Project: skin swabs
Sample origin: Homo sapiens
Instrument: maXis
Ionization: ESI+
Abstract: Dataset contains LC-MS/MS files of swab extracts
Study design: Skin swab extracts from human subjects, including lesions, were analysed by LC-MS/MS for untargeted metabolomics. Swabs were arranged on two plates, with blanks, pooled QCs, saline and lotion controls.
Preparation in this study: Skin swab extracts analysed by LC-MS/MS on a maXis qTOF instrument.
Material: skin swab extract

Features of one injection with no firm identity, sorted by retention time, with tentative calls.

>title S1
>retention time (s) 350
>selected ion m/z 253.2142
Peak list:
(235.2044,999) C16H27O+ (H2O lost)
(217.1968,917) C16H25+ (2 H2O lost)
(97.1022,566) C7H13+
(253.2135,436) C16H29O2+ precursor
(137.0937,230)
(125.1322,221) C9H17+
(125.0947,178) C8H13O+
(193.2037,170)
(218.2011,166)
(123.0817,160) C8H11O+
END
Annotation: Tentative composition C16H29O2+.
Candidates for C16H28O2 [M+H]+, with the chance of each: 12-pentyl-1-oxacyclododec-7-en-2-one, CCCCCC1CCCC=CCCCCC(=O)O1 0.14; 5-[3-(2,4-diethylcyclopentyl)propyl]oxolan-2-one, CCC1CC(CC)C(CCCC2CCC(=O)O2)C1 0.03; something else 0.83

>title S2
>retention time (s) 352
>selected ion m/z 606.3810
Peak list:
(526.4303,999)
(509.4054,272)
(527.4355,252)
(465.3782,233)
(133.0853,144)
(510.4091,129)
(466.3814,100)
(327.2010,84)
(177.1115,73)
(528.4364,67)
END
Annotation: Tentative composition C27H60NO11S+.

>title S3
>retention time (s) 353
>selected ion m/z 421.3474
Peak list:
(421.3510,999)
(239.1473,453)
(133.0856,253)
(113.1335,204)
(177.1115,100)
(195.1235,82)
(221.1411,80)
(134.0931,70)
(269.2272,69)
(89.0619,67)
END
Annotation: Fragments with one fitting formula: 113.1335 C8H17+.

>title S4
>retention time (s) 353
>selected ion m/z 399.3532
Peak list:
(296.2945,999) C19H38NO+
(399.3574,259) C23H47N2O3+ precursor
(297.2964,190)
(281.2479,111) C18H33O2+
END
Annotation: [M+H]+ of C23H46N2O3; probably pendecamaine, CCCCCCCCCCCCCCCC(=O)NCCC[N+](C)(C)CC(=O)[O-] or a near isomer. Class: Carboxylic acids and derivatives.
Candidates for C23H46N2O3 [M+H]+, with the chance of each: pendecamaine, CCCCCCCCCCCCCCCC(=O)NCCC[N+](C)(C)CC(=O)[O-] 0.80; something else 0.20

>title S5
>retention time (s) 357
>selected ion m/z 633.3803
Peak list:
(553.4284,999) C29H61O9+ (SO3 lost)
(319.2263,447)
(554.4443,332)
(371.2264,83) C16H35O9+
(133.0869,83) C6H13O3+
(555.4431,82)
(177.1129,68) C8H17O4+
(315.2892,40)
(255.2108,32)
END
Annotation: Ion C29H61O12S+, likely [M+H]+ of C29H60O12S; structure open. Another ion of the same compound would help confirm this.

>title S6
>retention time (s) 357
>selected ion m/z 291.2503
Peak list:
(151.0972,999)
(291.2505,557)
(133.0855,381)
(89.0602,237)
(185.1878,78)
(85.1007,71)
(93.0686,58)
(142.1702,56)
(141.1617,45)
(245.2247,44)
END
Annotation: Fragments with one fitting formula: 89.0602 C4H9O2+, 85.1007 C6H13+. Often a marker: 89.0602 (polyethylene glycol unit); isomers are possible. Ranked ion formulas (unconfirmed): C16H35O4+ 0.26.

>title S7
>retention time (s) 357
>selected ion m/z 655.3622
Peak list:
(575.4099,999) C29H60NaO9+ (SO3 lost)
(576.4131,291)
(240.2314,105)
(577.4191,75)
(531.3832,33)
END
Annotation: Tentatively CCCCCCCCCCCCCOCCOCCOCCOCCOCCOCCOCCOCCOS(=O)(=O)O or a related isomer (C29H60O12S, [M+Na]+). Class: Organic sulfuric acids and derivatives.
Candidates for C29H60O12S [M+Na]+, with the chance of each: CCCCCCCCCCCCCOCCOCCOCCOCCOCCOCCOCCOCCOS(=O)(=O)O 0.54; something else 0.46

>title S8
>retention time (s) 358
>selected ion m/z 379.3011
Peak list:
(379.3061,999) C20H43O6+ precursor
(133.0861,686) C6H13O3+
(239.1483,537) C10H23O6+
(89.0600,273) C4H9O2+
(177.1130,247) C8H17O4+
(377.3277,175)
(335.2801,156) C18H39O5+ (C2H4O lost)
(229.2148,124) C14H29O2+
(195.1196,106)
(151.0942,106)
END
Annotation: Ion C20H43O6+, likely [M+H]+ of C20H42O6; structure open. Class: Organooxygen compounds.
Candidates for C20H42O6 [M+H]+, with the chance of each: 2-[2-[2-[2-(2-decoxyethoxy)ethoxy]ethoxy]ethoxy]ethanol, CCCCCCCCCCOCCOCCOCCOCCOCCO 0.30; CCCCCCCCC(C)OCCOCCOCCOCCOCCO 0.17; CCCCCCC(C)CCOCCOCCOCCOCCOCCO 0.04; something else 0.49
